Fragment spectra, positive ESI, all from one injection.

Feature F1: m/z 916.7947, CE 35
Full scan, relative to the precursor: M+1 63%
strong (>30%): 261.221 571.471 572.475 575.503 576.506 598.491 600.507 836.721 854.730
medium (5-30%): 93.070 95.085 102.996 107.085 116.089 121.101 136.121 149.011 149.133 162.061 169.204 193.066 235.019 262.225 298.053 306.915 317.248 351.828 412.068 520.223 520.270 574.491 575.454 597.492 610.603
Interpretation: Ion formula probably C57H106NO7+. This scan alone may not settle the call. It comes off at 10.2 min.

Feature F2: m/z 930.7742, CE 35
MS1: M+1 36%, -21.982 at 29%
strong (>30%): 293.211 [C18H29O3+] 603.535 [C39H71O4+] 631.493 [C39H67O6+]
medium (5-30%): 275.200 [C18H27O2+]
weak (<5%): 95.085 [C7H11+] 97.101 102.940 109.101 121.101 473.206 499.993 683.036
Interpretation: C57H104NO8+; most likely C57H100O8 as [M+NH4]+. No structure assigned. Class: Glycerolipids. It comes off at 10.2 min.

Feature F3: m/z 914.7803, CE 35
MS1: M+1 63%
strong (>30%): 575.504 [C37H67O4+] 587.467 [C37H63O5+] 589.483 [C37H65O5+] 597.488 [C39H65O4+] 599.503 [C39H67O4+] 601.520 [C39H69O4+] 613.483 [C39H65O5+] 615.498 [C39H67O5+] 879.742 [C57H99O6+ (loss of H2O + NH3)]
medium (5-30%): 93.070 [C7H9+] 95.085 [C7H11+] 97.101 [C7H13+] 105.070 [C8H9+] 107.085 [C8H11+] 109.101 [C8H13+] 119.085 [C9H11+] 121.101 [C9H13+] 131.086 [C10H11+] 135.117 [C10H15+] 147.117 [C11H15+] 149.133 [C11H17+] 161.132 [C12H17+] 163.148 [C12H19+] 179.143 [C12H19O+] 243.211 [C18H27+] 261.221 [C18H29O+] 277.216 [C18H29O2+] 287.236 [C20H31O+] 317.247 [C21H33O2+] 337.274 [C21H37O3+] 339.289 [C21H39O3+] 351.253 [C21H35O4+] 523.451 [C36H59O2+] 603.533 [C39H71O4+] 609.272 861.737
Interpretation: Ion formula probably C57H104NO7+. It comes off at 10.2 min.

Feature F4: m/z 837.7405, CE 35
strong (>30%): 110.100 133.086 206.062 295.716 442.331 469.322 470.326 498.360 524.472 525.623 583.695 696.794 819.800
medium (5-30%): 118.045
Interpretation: Ion formula probably C51H98NO7+. The selected precursor is its M+1 isotope peak. The spectrum may be mixed. It comes off at 10.2 min.

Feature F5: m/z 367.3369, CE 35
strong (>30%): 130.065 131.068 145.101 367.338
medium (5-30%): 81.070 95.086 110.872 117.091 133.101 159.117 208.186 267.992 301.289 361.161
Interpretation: Ion formula probably C27H43+. This scan alone may not settle the call. Some main peaks are unassigned, so the spectrum may be mixed. The spectrum may be mixed. It comes off at 10.2 min.

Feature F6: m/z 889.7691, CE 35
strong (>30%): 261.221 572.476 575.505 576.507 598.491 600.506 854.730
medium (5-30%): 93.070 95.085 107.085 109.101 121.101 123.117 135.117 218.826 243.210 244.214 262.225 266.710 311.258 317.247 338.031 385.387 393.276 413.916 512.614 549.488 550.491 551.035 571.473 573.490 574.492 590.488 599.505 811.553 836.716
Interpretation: The ion is C55H102NO7+. The selected precursor is its M+1 isotope peak. It comes off at 10.2 min.

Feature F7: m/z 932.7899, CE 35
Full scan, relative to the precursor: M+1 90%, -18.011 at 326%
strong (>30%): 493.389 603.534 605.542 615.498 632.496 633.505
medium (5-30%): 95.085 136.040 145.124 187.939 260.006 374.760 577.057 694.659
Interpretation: The ion is C57H106NO8+. This scan alone may not settle the call. It comes off at 10.2 min.

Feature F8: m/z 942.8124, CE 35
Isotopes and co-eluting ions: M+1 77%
strong (>30%): 261.221 [C18H29O+] 597.488 [C39H65O4+] 599.504 [C39H67O4+] 601.519 [C39H69O4+] 879.744 [C57H99O6+ (loss of C2H9NO)]
medium (5-30%): 95.085 [C7H11+] 107.086 [C8H11+] 107.963 131.086 [C10H11+] 135.117 [C10H15+] 139.067 149.132 [C11H17+] 220.849 226.088 243.211 [C18H27+] 337.274 [C21H37O3+] 339.290 [C21H39O3+] 348.089 374.075 476.965 607.467 615.497 [C39H67O5+] 618.774 673.819 861.733 [C57H97O5+ (loss of C2H11NO2)] 905.847
Interpretation: C59H108NO7+; most likely C59H104O7 as [M+NH4]+. No structure assigned. It comes off at 10.2 min.

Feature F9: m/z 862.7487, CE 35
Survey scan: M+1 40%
strong (>30%): 261.221 [C18H29O+] 549.488 [C35H65O4+] 571.473 573.488 [C37H65O4+] 827.713 [C53H95O6+ (loss of H2O + NH3)]
medium (5-30%): 93.070 [C7H9+] 95.085 [C7H11+] 105.070 [C8H9+] 109.101 [C8H13+] 121.101 [C9H13+] 123.117 [C9H15+] 132.913 135.117 [C10H15+] 137.132 [C10H17+] 149.133 [C11H17+] 153.091 [C9H13O2+] 153.947 163.148 [C12H19+] 179.143 [C12H19O+] 191.942 243.210 [C18H27+] 262.250 272.040 364.413 455.750 495.338 497.354 523.472 [C33H63O4+] 540.566 545.458 [C35H61O4+] 561.450 [C35H61O5+] 589.484 [C37H65O5+] 599.503 809.701 [C53H93O5+ (loss of 2 H2O + NH3)]
Interpretation: C53H100NO7+; most likely C53H96O7 as [M+NH4]+. No structure assigned. Class: Glycerolipids. It comes off at 10.2 min.

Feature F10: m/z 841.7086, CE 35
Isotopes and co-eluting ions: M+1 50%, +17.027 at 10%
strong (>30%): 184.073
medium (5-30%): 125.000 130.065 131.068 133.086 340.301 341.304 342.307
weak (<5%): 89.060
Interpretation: Small ions: 130.065 C9H8N+. It comes off at 10.2 min.

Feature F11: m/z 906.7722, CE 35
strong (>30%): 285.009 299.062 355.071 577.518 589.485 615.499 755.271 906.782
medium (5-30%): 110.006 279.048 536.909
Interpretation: The ion is C55H104NO8+. This scan alone may not settle the call. The spectrum may be mixed. It comes off at 10.2 min.

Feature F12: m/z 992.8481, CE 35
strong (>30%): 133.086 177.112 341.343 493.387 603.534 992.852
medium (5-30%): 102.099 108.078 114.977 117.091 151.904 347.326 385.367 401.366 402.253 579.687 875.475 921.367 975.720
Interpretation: Small ions: 117.091 C6H13O2+. It comes off at 10.2 min.

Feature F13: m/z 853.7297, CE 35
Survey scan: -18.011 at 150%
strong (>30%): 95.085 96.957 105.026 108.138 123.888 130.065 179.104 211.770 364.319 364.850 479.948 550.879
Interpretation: The ion is C55H97O6+. This scan alone may not settle the call. Some main peaks are unassigned, so the spectrum may be mixed. It comes off at 10.2 min.

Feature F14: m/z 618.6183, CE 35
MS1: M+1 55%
strong (>30%): 89.059 133.086 264.269 [C18H34N+] 265.272 266.284 [C18H36N+] 354.374 [C23H48NO+] 602.622
medium (5-30%): 112.997 165.091 [C10H13O2+] 227.200 [C14H27O2+] 233.191 [C16H25O+] 239.149 258.079 270.889 277.217 [C18H29O2+] 358.263 603.406
Interpretation: Ion formula probably C41H80NO2+. It comes off at 10.2 min.

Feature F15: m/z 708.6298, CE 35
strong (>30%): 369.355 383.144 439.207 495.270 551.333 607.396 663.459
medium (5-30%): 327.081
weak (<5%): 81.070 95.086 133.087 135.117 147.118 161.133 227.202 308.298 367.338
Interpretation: Ion formula probably C47H82NO3+. This spectrum alone may not be enough to confirm it. Some main peaks are unassigned, so the spectrum may be mixed. The spectrum may be mixed. It comes off at 10.2 min.

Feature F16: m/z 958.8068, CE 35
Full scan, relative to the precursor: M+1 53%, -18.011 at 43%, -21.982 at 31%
strong (>30%): 603.535 [C39H71O4+] 631.494 [C39H67O6+] 958.807 [C59H108NO8+ precursor]
medium (5-30%): 118.138 178.071 [C6H12NO5+] 207.124 212.018 214.027 232.936 293.211 [C18H29O3+] 415.213 [C24H31O6+] 587.602 618.747 633.285 643.580 841.036
Interpretation: C59H108NO8+; most likely C59H104O8 as [M+NH4]+. No structure assigned. This scan alone may not settle the call. It comes off at 10.2 min.

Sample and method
Organism: Homo sapiens
Instrument: Obitrap ID-X Tribrid
Study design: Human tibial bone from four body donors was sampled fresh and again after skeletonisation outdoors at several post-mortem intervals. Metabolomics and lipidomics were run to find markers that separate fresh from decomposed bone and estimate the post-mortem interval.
Decomposition stage: Skeletonised
Time: 834 days post-mortem
Clinical group: deceased body donor
Method: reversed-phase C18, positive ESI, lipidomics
Material: tibial bone
Title: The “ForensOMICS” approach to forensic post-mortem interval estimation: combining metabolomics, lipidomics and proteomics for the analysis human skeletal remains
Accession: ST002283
